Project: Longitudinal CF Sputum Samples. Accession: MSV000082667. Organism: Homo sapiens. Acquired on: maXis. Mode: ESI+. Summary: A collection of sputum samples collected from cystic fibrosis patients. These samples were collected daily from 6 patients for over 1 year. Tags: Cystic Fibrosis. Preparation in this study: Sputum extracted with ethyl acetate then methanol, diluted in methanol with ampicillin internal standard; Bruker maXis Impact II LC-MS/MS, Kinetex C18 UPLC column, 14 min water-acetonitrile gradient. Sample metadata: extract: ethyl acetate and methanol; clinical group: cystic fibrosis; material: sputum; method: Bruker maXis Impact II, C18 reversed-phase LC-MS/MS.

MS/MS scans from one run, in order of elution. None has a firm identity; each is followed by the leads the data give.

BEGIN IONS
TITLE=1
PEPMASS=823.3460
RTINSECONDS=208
187.069 25 C7H11N2O4+
229.116 27
280.126 26
286.139 26
316.113 41
391.159 24
409.169 35
415.182 38
431.145 19
544.227 46
658.265 26
659.263 22
806.321 32 C35H48N7O15+ (loss of NH3)
823.344 100 C35H51N8O15+ (precursor)
END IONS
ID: C35H51N8O15+; most likely C35H50N8O15 as [M+H]+. No structure assigned. This scan alone may not settle the call. Estimated probability 0.72.
Ranked candidates for C35H50N8O15 [M+H]+: CC(C)CC(NC(=O)C(N)CC(=O)O)C(=O)NCC(=O)NC(CCC(=O)O)C(=O)NC(CCC(=O)O)C(=O)NC(CC(N)=O)C(=O)NC(Cc1ccccc1)C(=O)O: 0.14; none of these: 0.86

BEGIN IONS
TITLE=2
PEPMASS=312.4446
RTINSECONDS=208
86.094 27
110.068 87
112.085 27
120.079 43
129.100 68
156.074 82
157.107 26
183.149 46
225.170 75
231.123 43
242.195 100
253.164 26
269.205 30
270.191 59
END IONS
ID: No annotation.

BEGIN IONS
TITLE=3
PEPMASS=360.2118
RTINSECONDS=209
86.094 27
88.038 16 C3H6NO2+
96.096 12
100.039 11 C4H6NO2+
110.068 29
113.105 13 C6H13N2+
120.075 30 C3H10N3O2+
132.099 24
138.088 62
141.100 65 C7H13N2O+
156.100 77 C8H14NO2+
183.112 51 C9H15N2O2+ (loss of C7H15NO4)
184.099 19
201.120 100 C9H17N2O3+ (loss of C7H13NO3)
END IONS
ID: Tentative composition C16H30N3O6+. Estimated probability 0.57.
Ranked candidates for C16H29N3O6 [M+H]+: Asp-Ile-Leu, CCC(C)C(NC(=O)C(N)CC(=O)O)C(=O)NC(CC(C)C)C(=O)O: 0.15; Asp-Ile-Ile, CCC(C)C(NC(=O)C(NC(=O)C(N)CC(=O)O)C(C)CC)C(=O)O: 0.09; Asp-Leu-Leu, CC(C)CC(NC(=O)C(CC(C)C)NC(=O)C(N)CC(=O)O)C(=O)O: 0.08; Leu-Asp-Leu, CC(C)CC(N)C(=O)NC(CC(=O)O)C(=O)NC(CC(C)C)C(=O)O: 0.06; Asp-Leu-Ile, CCC(C)C(NC(=O)C(CC(C)C)NC(=O)C(N)CC(=O)O)C(=O)O: 0.04; none of these: 0.58
